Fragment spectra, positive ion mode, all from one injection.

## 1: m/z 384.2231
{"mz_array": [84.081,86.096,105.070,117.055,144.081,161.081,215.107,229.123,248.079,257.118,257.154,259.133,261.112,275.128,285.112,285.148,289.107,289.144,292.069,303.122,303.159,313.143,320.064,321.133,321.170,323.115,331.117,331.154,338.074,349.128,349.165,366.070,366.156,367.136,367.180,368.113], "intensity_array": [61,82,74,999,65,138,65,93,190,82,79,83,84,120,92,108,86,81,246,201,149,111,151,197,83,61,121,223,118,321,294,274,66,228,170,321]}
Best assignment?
Likely formula C16H30O9 ([M+NH4]+, ion C16H34NO9+). Some main peaks are unassigned, so the spectrum may be mixed. RT 5.3 min.

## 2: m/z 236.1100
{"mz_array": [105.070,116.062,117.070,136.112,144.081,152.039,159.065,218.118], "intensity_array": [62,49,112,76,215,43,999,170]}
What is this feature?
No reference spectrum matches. Formula: undetermined. By mass alone: 144.081 C10H10N+, 136.112 C9H14N+, 117.070 C9H9+, 105.070 C8H9+. RT 5.4 min.

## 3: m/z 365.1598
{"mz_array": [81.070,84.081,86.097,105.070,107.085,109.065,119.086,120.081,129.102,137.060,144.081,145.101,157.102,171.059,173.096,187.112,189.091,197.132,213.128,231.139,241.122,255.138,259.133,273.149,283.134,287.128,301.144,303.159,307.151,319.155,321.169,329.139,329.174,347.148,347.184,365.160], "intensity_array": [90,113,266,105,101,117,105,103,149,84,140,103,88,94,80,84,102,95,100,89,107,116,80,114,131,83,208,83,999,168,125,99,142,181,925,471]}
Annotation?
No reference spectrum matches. Formula: undetermined. Neutral losses: CH2O2 to 319.155, CH2O2 + H2O to 301.144. By mass alone: 157.102 C12H13+, 145.101 C11H13+, 144.081 C10H10N+, 120.081 C8H10N+, 119.086 C9H11+, 109.065 C7H9O+, 107.085 C8H11+, 105.070 C8H9+, 86.097 C5H12N+, 84.081 C5H10N+, 81.070 C6H9+. Possible markers: 86.097 (leucine or isoleucine immonium). RT 5.4 min.

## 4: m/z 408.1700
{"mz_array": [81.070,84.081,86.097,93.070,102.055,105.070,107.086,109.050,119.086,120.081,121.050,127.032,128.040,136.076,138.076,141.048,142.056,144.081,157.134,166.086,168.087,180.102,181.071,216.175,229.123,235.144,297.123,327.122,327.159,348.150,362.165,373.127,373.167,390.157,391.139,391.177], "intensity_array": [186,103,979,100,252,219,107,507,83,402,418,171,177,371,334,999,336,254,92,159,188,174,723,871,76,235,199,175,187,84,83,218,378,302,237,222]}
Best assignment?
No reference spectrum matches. Candidate ion formulas, none certain: C18H26N5O4S+, score 0.10. By mass alone: 157.134 C8H17N2O+, 144.081 C10H10N+, 136.076 C8H10NO+, 120.081 C8H10N+, 119.086 C9H11+, 109.050 C3H9O4+, 107.086 C8H11+, 105.070 C8H9+, 102.055 C4H8NO2+, 93.070 C7H9+, 86.097 C5H12N+, 84.081 C5H10N+, 81.070 C6H9+. Possible markers: 136.076 (tyrosine immonium), 120.081 (phenylalanine immonium), 86.097 (leucine or isoleucine immonium). RT 5.4 min.

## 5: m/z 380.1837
{"mz_array": [86.097,105.070,120.081,123.080,127.032,144.081,149.096,208.170,226.180,235.145,273.185,291.195,299.127,317.139,345.138,345.166,362.160,363.143,363.182], "intensity_array": [87,46,45,70,80,58,69,999,218,44,47,376,51,48,87,85,58,111,52], "label": ["C5H12N+","C8H9+","C8H10N+","C8H11O+","","C10H10N+","C10H13O+","C13H22NO+","C13H24NO2+","","C18H25O2+","","C18H19O4+","","","","","",""]}
Best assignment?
Ion formula probably C21H27NNaO4+. Estimated probability 0.86. RT 5.5 min.

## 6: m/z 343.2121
{"mz_array": [75.027,93.070,95.086,105.070,107.086,119.086,121.101,135.081,139.075,144.081,149.096,159.117,161.096,165.091,179.107,187.112,195.138,203.143,205.123,217.159,221.154,225.113,233.117,235.170,241.144,243.175,245.154,249.148,251.128,261.185,263.164,267.160,271.169,289.180,307.190,326.175], "intensity_array": [299,393,336,301,719,324,389,338,684,366,650,571,298,572,934,558,636,441,999,525,906,456,537,340,318,388,436,340,774,782,402,468,526,826,718,343], "label": ["","C7H9+","C7H11+","C8H9+","C8H11+","C9H11+","C9H13+","C9H11O+","C8H11O2+","","C10H13O+","C12H15+","C11H13O+","C10H13O2+","C11H15O2+","C13H15O+","C12H19O2+","","","C15H21O+","C14H21O2+","C12H17O4+","","C15H23O2+","C13H21O4+","C17H23O+","C16H21O2+","C15H21O3+","","C17H25O2+","C16H23O3+","C15H23O4+","C18H23O2+","C18H25O3+","C18H27O4+",""]}
Best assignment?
Likely formula C18H30O6 ([M+H]+, ion C18H31O6+). Estimated probability 0.91. RT 5.5 min.

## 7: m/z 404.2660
{"mz_array": [82.065,85.029,86.097,99.092,141.113,204.139,232.133,330.218,372.240], "intensity_array": [66,58,278,725,131,180,52,171,999], "label": ["C5H8N+","C4H5O2+","C5H12N+","C5H11N2+","C6H13N4+","C13H18NO+","C14H18NO2+","C19H28N3O2+","C20H30N5O2+"]}
Which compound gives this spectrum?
Likely formula C21H33N5O3 ([M+H]+, ion C21H34N5O3+). Class: Carboxylic acids and derivatives. Estimated probability 0.77. RT 5.5 min.

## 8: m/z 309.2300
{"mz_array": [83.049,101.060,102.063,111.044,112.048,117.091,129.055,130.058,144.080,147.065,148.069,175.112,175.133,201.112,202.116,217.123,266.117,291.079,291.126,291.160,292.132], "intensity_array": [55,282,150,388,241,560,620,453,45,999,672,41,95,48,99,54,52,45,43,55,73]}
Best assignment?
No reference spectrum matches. Formula: undetermined. By mass alone: 117.091 C6H13O2+, 101.060 C5H9O2+, 83.049 C5H7O+. RT 5.5 min.

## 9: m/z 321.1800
{"mz_array": [84.081,91.054,97.065,99.044,105.070,117.055,119.086,125.060,126.091,128.107,133.101,143.086,144.081,145.101,157.101,161.096,165.048,171.117,173.096,173.132,187.112,203.107,203.139,215.106,229.123,239.144,243.139,257.115,257.154,261.149,275.129,275.165,285.148,289.154,303.125,303.158], "intensity_array": [380,112,221,147,80,75,92,115,999,113,86,79,128,114,90,83,367,87,89,78,96,74,154,99,77,74,98,111,101,78,128,80,134,77,168,184], "label": ["C5H10N+","C7H7+","C6H9O+","C5H7O2+","C8H9+","C5H9O3+","C9H11+","C7H9O2+","C7H12NO+","C7H14NO+","C10H13+","C11H11+","C10H10N+","C11H13+","C12H13+","C11H13O+","","C13H15+","C12H13O+","C13H17+","C13H15O+","C13H15O2+","C9H19N2O3+","C14H15O2+","C15H17O2+","","C16H19O2+","","","C16H21O3+","C16H19O4+","","","C16H21N2O3+","",""]}
Best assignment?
Likely formula C17H24N2O4 ([M+H]+, ion C17H25N2O4+). Estimated probability 0.79. RT 5.5 min.

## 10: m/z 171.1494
{"mz_array": [83.086,89.071,171.149], "intensity_array": [127,762,999], "label": ["C6H11+","C3H9N2O+","C9H19N2O+ (precursor)"]}
What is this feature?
Likely formula C9H18N2O ([M+H]+, ion C9H19N2O+). Estimated probability 0.93. RT 5.5 min.
Ranked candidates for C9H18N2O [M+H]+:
  2-amino-N-cyclohexylpropanamide, CC(N)C(=O)NC1CCCCC1: 8%
  2-(methylamino)-N-(1-methylcyclopentyl)acetamide, CNCC(=O)NC1(C)CCCC1: 4%
  1-Cyclohexyl-3-ethylurea, CCNC(=O)NC1CCCCC1: 4%
  not listed: 84%

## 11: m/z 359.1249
{"mz_array": [86.096,88.022,93.070,110.072,120.081,121.065,130.065,144.081,166.087,170.097,182.097,194.097,196.112,205.089,210.127,220.112,223.155,230.118,238.123,239.131,284.128,310.144,342.170], "intensity_array": [44,251,61,50,131,79,193,239,47,55,43,54,57,56,48,233,41,96,999,302,71,364,224], "label": ["C5H12N+","C3H6NS+","C7H9+","","C8H10N+","C8H9O+","C9H8N+","C10H10N+","","C12H12N+","C13H12N+","C14H12N+","C14H14N+","","C15H16N+","C16H14N+","","","C16H16NO+","C16H17NO+•","","",""]}
Identity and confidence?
Ion formula probably C19H23N2OS2+. Estimated probability 0.58. RT 5.5 min.
Ranked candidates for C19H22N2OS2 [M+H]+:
  CCN1C(=O)C(=CC=C2N(CC)c3ccccc3C2(C)C)SC1=S: 21%
  CCN1C(=O)C(=Cc2ccc3c(c2)C(C)=CC(C)(C)N3C)SC1=S: 7%
  not listed: 72%

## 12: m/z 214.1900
{"mz_array": [81.070,123.117,140.143,141.001,158.027,196.181,214.191], "intensity_array": [114,58,638,116,57,999,729], "label": ["C6H9+","C9H15+","C9H18N+","","","C11H22N3+","C11H24N3O+ (precursor)"]}
Best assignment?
Likely formula C11H23N3O ([M+H]+, ion C11H24N3O+). Estimated probability 0.75. RT 5.5 min.

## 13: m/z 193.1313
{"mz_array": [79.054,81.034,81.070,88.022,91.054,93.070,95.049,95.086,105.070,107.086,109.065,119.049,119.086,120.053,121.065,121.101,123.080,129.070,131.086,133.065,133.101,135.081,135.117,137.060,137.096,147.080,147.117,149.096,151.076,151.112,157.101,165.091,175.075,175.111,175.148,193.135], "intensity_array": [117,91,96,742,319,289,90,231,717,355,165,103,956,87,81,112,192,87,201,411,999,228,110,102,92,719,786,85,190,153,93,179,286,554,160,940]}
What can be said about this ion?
Ion formula C9H18N2NaO+; adduct and structure open. Another ion of the same compound would help confirm this. RT 5.6 min.

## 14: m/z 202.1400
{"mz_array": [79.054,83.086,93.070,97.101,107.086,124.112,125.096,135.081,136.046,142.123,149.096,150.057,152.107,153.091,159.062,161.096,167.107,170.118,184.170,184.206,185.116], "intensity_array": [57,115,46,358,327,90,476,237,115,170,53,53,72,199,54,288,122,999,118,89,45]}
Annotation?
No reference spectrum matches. Formula: undetermined. RT 5.6 min.

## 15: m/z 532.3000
{"mz_array": [84.081,86.097,89.060,117.055,120.081,129.102,133.086,161.081,263.139,532.295], "intensity_array": [64,198,51,999,98,55,46,106,56,60], "label": ["C5H10N+","C5H12N+","C4H9O2+","C5H9O3+","C8H10N+","C6H13N2O+","C6H13O3+","C7H13O4+","C14H19N2O3+","C23H42N5O9+ (precursor)"]}
Annotation?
Ion formula probably C23H42N5O9+. This spectrum alone may not be enough to confirm it. Estimated probability 0.54. RT 5.6 min.

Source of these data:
Source given for the study: environmental samples
MS platform: Q Exactive
Study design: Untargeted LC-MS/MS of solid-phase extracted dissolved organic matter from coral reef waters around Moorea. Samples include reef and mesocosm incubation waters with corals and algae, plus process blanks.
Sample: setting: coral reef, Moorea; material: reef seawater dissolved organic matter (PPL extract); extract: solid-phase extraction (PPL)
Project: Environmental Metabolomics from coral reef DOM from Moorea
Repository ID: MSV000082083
